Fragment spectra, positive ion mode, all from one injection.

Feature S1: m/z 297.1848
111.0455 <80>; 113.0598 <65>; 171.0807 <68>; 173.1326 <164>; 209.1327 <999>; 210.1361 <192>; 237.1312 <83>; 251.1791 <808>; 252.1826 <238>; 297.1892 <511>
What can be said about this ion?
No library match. Formula candidates: C20H25O2+ (score 0.85, explains 61%). Assuming C20H25O2+: main product ions: 251.1791 C19H23+, 209.1327 C16H17+, 173.1326 C13H17+, 171.0807 C12H11O+, 113.0598 C6H9O2+. Mass differences fit CH2O2 to 251.1791. RT 3.6 min.

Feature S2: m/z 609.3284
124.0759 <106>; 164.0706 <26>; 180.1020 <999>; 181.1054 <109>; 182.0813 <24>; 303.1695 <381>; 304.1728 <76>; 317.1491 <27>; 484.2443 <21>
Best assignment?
Best ion formula, uncertain: C33H45N4O7+. Likely class: Tetrapyrroles and derivatives. Estimated probability 0.87. RT 3.6 min.
Peak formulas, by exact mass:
- m/z 124.0759 C7H10NO+
- m/z 180.1020 C10H14NO2+
- m/z 303.1695 C17H23N2O3+

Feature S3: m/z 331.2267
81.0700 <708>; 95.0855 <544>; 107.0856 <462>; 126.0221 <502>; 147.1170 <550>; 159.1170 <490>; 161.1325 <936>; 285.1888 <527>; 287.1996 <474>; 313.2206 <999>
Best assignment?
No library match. No confident formula. Low-mass fragments fit 161.1325 C12H17+, 159.1170 C12H15+, 147.1170 C11H15+, 107.0856 C8H11+, 95.0855 C7H11+, 81.0700 C6H9+. RT 3.6 min.

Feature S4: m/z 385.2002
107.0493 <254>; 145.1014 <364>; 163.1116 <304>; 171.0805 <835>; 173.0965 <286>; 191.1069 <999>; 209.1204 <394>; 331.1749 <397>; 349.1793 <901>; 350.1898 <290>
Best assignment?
Best ion formula, uncertain: C23H29O5+. Estimated probability 0.90. RT 3.7 min.
Peak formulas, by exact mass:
- m/z 107.0493 C7H7O+
- m/z 145.1014 C11H13+
- m/z 163.1116 C11H15O+
- m/z 171.0805 C12H11O+
- m/z 173.0965 C12H13O+
- m/z 191.1069 C12H15O2+
- m/z 349.1793 C23H25O3+
- m/z 350.1898 C23H26O3+•

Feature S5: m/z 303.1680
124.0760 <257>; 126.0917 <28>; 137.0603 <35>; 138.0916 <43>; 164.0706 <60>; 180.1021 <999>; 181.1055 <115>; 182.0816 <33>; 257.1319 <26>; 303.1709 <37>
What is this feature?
Best ion formula, uncertain: C17H23N2O3+. Estimated probability 0.53. RT 3.7 min.
Peak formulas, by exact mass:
- m/z 124.0760 C7H10NO+
- m/z 138.0916 C8H12NO+
- m/z 164.0706 C9H10NO2+
- m/z 180.1021 C10H14NO2+
- m/z 303.1709 C17H23N2O3+ (precursor)

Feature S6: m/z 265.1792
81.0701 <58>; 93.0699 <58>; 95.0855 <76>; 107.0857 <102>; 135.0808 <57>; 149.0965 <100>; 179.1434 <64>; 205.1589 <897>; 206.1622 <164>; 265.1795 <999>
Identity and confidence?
Likely formula C16H24O3 ([M+H]+, ion C16H25O3+). Estimated probability 0.85. RT 3.7 min.
Peak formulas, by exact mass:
- m/z 81.0701 C6H9+
- m/z 93.0699 C7H9+
- m/z 95.0855 C7H11+
- m/z 107.0857 C8H11+
- m/z 135.0808 C9H11O+
- m/z 149.0965 C10H13O+
- m/z 179.1434 C12H19O+
- m/z 205.1589 C14H21O+
- m/z 265.1795 C16H25O3+ (precursor)

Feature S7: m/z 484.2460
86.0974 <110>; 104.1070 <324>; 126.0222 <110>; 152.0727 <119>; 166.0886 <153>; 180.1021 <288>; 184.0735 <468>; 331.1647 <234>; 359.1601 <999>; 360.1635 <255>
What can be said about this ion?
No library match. No confident formula. Low-mass fragments fit 104.1070 C5H14NO+, 86.0974 C5H12N+. RT 3.7 min.

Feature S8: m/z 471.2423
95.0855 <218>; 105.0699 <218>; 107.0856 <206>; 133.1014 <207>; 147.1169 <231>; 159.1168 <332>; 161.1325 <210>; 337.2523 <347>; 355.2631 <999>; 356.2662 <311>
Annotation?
Best ion formula, uncertain: C24H39O7S+. Likely class: Steroids and steroid derivatives. Estimated probability 0.74. RT 3.7 min.
Peak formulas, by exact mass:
- m/z 95.0855 C7H11+
- m/z 105.0699 C8H9+
- m/z 107.0856 C8H11+
- m/z 133.1014 C10H13+
- m/z 147.1169 C11H15+
- m/z 159.1168 C12H15+
- m/z 161.1325 C12H17+

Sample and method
Sample origin: Mus musculus
MS platform: Q-Exactive
Preparation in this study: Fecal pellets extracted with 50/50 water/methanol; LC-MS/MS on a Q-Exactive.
Sample: dose: 4 weeks; latitude and longitude as deposited: 32.84 N, 117.26 W; extract: 50/50 water/methanol; genotype: LDLR knockout; time: collection 4; cage: 10; material: feces; treatment: intermittent hypoxia (IHH); medium: high-fat diet; setting: In chamber
Title: Mouse Fecal Metabolites
